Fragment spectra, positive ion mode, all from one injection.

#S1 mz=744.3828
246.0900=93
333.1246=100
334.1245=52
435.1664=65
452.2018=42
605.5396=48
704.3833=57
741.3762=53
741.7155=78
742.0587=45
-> No formula scored well. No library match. RT 5.0 min.

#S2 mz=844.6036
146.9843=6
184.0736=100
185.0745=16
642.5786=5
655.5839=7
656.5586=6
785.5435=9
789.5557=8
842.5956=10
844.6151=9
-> Likely the lipid PC 38:3;O2 (C46H86NO10P, [M+H]+). Estimated probability 0.75. RT 9.2 min.

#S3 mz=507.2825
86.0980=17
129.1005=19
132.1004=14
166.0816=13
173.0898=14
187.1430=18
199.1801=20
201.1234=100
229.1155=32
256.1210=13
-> Ion C25H39N4O7+, likely [M+H]+ of C25H38N4O7; structure open. This scan alone may not settle the call. Estimated probability 0.72. RT 4.2 min.
Structure candidates for C25H38N4O7 [M+H]+, most likely first: CC(C)CC(NC(=O)C(NC(=O)C(N)CCC(=O)O)C(C)C)C(=O)NC(Cc1ccccc1)C(=O)O, p=0.15 | other, p=0.85

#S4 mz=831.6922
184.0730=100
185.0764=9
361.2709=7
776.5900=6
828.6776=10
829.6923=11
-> Ion C47H96N2O7P+, likely [M+H]+ of C47H95N2O7P; structure open. Estimated probability 0.70. RT 9.9 min.

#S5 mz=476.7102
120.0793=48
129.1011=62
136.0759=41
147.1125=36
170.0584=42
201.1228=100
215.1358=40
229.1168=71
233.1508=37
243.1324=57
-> Fragments with one fitting formula: 147.1125 C6H15N2O2+, 136.0759 C8H10NO+. Often a marker: 136.0759 (tyrosine immonium); isomers are possible. No formula scored well. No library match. RT 3.2 min.

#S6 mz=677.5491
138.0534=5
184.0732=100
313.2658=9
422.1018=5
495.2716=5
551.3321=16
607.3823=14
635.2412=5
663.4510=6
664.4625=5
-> Best ion formula, uncertain: C37H76N2O6P+. What was isolated is the M+2 isotope of that ion. Estimated probability 0.55. RT 8.1 min.

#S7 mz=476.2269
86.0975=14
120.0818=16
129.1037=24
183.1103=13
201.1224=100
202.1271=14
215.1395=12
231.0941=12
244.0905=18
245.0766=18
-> No formula scored well. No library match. RT 3.0 min.

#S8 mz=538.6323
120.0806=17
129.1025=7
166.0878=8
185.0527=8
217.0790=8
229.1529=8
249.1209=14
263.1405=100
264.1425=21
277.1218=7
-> Fragments with one fitting formula: 129.1025 C6H13N2O+, 120.0806 C8H10N+. Often a marker: 120.0806 (phenylalanine immonium); isomers are possible. No formula scored well. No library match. RT 4.1 min.

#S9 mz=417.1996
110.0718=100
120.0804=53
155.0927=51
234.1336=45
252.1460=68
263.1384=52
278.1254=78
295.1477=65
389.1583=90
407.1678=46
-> Fragments with one fitting formula: 155.0927 C6H11N4O+, 120.0804 C8H10N+. Often a marker: 120.0804 (phenylalanine immonium); isomers are possible. No formula scored well. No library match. RT 3.7 min.

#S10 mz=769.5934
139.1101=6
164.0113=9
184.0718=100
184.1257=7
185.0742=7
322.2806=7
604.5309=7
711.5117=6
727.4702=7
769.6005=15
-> Best ion formula, uncertain: C44H83NO7P+. What was isolated is the M+1 isotope of that ion. Estimated probability 0.66. RT 11.7 min.

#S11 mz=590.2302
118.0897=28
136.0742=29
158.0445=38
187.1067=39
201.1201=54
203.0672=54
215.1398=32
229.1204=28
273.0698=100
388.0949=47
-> Fragments with one fitting formula: 158.0445 C6H8NO4+. No formula scored well. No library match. RT 3.0 min.

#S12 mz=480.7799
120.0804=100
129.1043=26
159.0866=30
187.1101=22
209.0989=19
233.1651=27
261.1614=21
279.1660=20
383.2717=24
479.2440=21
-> Fragments with one fitting formula: 120.0804 C8H10N+. Often a marker: 120.0804 (phenylalanine immonium); isomers are possible. No formula scored well. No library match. RT 3.4 min.

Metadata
Source: Homo sapiens
Mass spectrometer: maXis
Clinical group: cystic fibrosis
Material: sputum
Method: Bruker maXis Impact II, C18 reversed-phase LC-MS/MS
Extract: ethyl acetate and methanol
Title: Longitudinal CF Sputum Samples
